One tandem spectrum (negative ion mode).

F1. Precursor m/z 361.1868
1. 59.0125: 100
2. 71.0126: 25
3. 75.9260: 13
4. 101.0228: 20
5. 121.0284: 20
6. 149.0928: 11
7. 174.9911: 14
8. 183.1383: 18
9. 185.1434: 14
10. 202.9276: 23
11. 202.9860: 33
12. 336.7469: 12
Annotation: Best ion formula, uncertain: C17H29O8-. Energy setting: 27.5.

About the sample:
Organism listed for the study: Hemerocallis fulva
Mass spectrometer: Q Exactive
Project: Reference metabolome of Hemerocallis fulva, several tissues, redundant spectra removed
